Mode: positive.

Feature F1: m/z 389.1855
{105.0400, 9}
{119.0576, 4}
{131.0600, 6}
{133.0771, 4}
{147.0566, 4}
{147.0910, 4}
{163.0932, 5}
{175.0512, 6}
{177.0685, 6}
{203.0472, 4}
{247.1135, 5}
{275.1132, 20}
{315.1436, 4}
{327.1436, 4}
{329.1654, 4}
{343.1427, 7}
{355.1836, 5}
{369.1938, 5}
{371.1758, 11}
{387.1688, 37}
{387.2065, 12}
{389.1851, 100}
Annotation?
Losses from the precursor: C2H6O to 343.1427. Small ions: 131.0600 C8H7N2+. No confident formula. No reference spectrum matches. Eluted at 123 s.

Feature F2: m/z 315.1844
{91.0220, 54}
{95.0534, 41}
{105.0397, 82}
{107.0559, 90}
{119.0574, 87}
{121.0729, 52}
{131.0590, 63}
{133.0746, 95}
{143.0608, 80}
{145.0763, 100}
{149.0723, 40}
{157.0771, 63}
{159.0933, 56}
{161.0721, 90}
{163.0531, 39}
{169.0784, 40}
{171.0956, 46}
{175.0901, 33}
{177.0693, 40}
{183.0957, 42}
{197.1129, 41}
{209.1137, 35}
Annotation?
Small ions: 145.0763 C9H9N2+, 143.0608 C9H7N2+. No confident formula. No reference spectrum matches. Eluted at 124 s.

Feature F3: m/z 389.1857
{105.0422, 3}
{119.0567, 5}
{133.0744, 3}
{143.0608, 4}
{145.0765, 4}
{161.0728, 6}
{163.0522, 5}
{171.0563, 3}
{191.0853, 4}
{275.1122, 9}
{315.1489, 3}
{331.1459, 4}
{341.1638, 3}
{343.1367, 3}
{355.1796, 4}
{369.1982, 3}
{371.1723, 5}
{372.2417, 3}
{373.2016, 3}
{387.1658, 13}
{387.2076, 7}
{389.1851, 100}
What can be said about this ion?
Small ions: 145.0765 C9H9N2+, 143.0608 C9H7N2+. No confident formula. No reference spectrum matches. Eluted at 125 s.

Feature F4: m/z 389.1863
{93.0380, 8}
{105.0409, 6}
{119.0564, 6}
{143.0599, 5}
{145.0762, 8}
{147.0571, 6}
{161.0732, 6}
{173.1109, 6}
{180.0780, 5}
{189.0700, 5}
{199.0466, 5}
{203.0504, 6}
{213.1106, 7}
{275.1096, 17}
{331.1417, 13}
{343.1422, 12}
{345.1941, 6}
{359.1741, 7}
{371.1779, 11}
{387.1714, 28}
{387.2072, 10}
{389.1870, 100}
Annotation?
Losses from the precursor: CH2O to 359.1741. Small ions: 145.0762 C9H9N2+, 143.0599 C9H7N2+. No confident formula. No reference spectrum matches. Eluted at 128 s.

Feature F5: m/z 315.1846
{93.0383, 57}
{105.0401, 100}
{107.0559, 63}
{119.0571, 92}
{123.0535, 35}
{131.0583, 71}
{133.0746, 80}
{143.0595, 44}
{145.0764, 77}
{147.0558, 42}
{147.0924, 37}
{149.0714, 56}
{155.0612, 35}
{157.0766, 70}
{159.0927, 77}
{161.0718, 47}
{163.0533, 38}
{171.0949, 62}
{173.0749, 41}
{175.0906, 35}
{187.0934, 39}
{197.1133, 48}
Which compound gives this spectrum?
Small ions: 157.0766 C10H9N2+, 145.0764 C9H9N2+. No confident formula. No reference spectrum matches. Eluted at 129 s.

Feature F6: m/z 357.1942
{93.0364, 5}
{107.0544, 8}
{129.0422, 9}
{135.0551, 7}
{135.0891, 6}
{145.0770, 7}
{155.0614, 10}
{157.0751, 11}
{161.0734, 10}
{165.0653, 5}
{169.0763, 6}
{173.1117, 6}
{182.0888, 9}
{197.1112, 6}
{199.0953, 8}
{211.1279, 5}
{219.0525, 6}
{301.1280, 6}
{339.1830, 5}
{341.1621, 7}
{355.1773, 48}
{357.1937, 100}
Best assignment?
Losses from the precursor: H2O to 339.1830. Tentative formulas, best first: C17H30N2O4P+ (score 0.42, explains 47%). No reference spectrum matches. Eluted at 131 s.

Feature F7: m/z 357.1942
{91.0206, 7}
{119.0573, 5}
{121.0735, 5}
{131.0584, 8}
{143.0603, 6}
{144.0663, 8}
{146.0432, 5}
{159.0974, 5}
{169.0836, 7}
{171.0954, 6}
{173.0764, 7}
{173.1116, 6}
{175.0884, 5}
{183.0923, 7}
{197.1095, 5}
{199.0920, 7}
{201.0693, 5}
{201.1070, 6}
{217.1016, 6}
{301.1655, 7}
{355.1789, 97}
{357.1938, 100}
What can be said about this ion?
Small ions: 143.0603 C9H7N2+. Tentative formulas, best first: C17H30N2O4P+ (score 0.46, explains 42%). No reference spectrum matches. Eluted at 133 s.

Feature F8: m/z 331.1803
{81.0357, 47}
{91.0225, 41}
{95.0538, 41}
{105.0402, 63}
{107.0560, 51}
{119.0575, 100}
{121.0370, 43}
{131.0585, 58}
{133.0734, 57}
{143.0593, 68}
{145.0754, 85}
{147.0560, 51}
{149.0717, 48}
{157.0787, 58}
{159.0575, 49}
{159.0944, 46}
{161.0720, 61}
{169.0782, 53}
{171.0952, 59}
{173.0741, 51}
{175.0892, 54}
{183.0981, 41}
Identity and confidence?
No confident formula. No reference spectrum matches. Eluted at 137 s.

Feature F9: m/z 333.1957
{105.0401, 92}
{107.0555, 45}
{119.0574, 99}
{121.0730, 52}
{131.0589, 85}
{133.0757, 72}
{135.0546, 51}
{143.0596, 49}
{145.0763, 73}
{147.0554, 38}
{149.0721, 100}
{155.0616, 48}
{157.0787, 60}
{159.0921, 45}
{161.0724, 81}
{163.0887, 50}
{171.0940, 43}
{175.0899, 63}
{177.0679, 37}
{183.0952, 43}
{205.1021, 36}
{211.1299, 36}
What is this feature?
Small ions: 159.0921 C10H11N2+, 145.0763 C9H9N2+, 133.0757 C8H9N2+. Often a marker: 159.0921 (tryptophan immonium); isomers are possible. No confident formula. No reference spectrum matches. Eluted at 140 s.

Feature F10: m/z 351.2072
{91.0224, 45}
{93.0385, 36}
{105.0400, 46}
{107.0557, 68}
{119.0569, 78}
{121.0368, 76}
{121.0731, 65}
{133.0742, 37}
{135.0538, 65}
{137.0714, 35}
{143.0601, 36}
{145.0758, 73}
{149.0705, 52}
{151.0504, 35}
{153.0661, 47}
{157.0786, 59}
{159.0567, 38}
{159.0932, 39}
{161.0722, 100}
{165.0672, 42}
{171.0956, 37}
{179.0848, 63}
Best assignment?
Small ions: 153.0661 C7H9N2O2+, 145.0758 C9H9N2+, 143.0601 C9H7N2+, 137.0714 C7H9N2O+. No confident formula. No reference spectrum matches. Eluted at 141 s.

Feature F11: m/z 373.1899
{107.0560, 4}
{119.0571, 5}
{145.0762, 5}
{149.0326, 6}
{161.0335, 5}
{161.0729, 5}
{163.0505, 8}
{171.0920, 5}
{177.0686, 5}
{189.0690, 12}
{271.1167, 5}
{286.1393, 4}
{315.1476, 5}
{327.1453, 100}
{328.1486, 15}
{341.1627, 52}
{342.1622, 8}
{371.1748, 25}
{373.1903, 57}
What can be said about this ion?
Losses from the precursor: CH4O to 341.1627. Small ions: 145.0762 C9H9N2+. No confident formula. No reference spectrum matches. Eluted at 142 s.

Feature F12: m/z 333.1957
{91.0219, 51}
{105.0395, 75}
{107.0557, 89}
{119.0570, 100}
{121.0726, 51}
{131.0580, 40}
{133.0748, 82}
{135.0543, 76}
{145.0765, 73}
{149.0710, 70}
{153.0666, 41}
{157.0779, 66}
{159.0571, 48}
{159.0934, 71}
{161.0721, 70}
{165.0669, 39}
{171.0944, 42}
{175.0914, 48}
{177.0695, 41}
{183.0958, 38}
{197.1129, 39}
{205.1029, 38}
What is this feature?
Small ions: 145.0765 C9H9N2+. No confident formula. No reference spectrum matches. Eluted at 143 s.

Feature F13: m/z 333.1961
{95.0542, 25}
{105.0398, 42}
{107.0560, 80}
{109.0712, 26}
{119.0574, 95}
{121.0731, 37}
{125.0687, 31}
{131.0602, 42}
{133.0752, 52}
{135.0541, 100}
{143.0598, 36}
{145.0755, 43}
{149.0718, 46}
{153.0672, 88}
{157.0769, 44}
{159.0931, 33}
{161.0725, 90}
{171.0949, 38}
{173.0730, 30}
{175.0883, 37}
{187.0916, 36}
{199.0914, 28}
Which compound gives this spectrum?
Small ions: 145.0755 C9H9N2+, 143.0598 C9H7N2+, 131.0602 C8H7N2+. No confident formula. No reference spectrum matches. Eluted at 144 s.

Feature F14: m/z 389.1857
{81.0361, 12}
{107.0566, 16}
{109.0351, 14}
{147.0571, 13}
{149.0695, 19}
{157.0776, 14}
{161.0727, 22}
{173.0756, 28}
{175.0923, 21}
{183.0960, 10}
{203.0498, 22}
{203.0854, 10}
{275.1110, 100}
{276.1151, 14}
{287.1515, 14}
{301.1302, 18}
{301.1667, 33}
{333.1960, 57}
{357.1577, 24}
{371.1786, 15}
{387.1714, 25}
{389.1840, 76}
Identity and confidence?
Losses from the precursor: CH4O to 357.1577. No confident formula. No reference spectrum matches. Eluted at 145 s.

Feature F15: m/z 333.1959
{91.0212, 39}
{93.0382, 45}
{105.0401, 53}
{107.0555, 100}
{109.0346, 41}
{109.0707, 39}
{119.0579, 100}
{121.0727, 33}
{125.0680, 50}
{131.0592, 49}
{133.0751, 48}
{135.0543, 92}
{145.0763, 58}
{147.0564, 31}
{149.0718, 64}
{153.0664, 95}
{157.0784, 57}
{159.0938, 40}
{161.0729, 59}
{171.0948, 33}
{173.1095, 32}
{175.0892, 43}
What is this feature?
Small ions: 145.0763 C9H9N2+. No confident formula. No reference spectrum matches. Eluted at 146 s.

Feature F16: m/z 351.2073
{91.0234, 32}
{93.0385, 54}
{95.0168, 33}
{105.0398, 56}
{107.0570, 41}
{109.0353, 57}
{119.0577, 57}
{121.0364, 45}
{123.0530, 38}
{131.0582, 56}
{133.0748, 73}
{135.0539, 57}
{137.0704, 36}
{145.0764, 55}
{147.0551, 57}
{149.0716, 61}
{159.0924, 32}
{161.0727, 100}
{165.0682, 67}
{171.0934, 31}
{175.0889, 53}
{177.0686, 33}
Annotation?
Small ions: 145.0764 C9H9N2+. No confident formula. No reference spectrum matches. Eluted at 147 s.

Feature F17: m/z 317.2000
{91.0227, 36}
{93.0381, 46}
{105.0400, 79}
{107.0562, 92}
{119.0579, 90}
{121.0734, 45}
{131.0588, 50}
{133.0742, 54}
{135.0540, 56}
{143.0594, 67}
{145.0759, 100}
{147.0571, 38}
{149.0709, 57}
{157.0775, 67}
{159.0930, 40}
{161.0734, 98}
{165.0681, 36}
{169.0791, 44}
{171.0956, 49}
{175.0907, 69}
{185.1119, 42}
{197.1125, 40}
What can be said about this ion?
Small ions: 145.0759 C9H9N2+. No confident formula. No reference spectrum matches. Eluted at 147 s.

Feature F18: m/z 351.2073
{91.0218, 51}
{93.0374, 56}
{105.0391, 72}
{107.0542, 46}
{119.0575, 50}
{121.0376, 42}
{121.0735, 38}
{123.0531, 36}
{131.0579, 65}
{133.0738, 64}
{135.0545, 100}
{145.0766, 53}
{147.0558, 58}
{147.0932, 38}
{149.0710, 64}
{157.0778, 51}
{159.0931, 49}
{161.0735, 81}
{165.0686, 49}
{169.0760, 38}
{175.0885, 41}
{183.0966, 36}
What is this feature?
Small ions: 145.0766 C9H9N2+. No confident formula. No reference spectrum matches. Eluted at 148 s.

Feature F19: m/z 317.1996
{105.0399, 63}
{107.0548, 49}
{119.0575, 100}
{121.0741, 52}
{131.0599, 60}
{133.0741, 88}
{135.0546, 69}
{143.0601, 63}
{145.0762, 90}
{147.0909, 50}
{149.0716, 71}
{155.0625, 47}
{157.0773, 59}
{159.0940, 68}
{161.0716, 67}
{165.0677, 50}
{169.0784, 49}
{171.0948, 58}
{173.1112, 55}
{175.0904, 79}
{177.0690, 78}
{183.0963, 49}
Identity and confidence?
Small ions: 145.0762 C9H9N2+, 143.0601 C9H7N2+, 131.0599 C8H7N2+. No confident formula. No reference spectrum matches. Eluted at 149 s.

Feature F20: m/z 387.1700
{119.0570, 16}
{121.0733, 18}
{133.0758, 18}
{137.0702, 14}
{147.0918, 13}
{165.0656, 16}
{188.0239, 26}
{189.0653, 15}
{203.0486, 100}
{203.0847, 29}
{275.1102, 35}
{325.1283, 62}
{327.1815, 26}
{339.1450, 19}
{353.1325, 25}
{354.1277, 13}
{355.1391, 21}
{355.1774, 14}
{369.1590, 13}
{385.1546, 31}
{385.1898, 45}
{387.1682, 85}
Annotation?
Losses from the precursor: H2O to 369.1590. Small ions: 147.0918 C9H11N2+, 133.0758 C8H9N2+. No confident formula. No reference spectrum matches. Eluted at 150 s.

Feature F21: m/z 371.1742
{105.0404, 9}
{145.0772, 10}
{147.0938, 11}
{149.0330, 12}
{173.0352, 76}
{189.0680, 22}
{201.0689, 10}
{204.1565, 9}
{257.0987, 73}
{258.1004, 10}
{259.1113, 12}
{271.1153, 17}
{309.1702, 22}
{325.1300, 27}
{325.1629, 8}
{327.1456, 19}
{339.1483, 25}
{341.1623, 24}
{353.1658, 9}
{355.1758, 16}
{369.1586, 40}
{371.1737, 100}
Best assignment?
Losses from the precursor: CH2O to 341.1623, CH4O to 339.1483. No confident formula. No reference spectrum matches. Eluted at 151 s.

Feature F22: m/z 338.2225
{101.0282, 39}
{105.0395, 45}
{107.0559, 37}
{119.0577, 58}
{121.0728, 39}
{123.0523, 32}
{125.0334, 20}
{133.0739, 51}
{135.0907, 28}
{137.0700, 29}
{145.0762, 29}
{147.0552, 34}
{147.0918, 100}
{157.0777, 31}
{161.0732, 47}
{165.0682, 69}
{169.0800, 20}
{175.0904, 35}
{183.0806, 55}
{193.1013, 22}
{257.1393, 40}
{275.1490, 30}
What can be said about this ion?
Small ions: 147.0918 C9H11N2+, 145.0762 C9H9N2+. No confident formula. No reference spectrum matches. Eluted at 153 s.

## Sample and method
Organism or sample type: Sarcophyton trocheliophorum
MS platform: maXis
Preparation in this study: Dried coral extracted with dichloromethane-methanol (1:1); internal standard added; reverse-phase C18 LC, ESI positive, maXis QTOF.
Method: C18 reverse phase, ESI positive, maXis
Material: soft coral tissue, dried
Extract: dichloromethane-methanol (1:1)
Latitude and longitude as deposited: 7.54 N, 134.47 E
Study: Sarcophyton coral samples from Palau
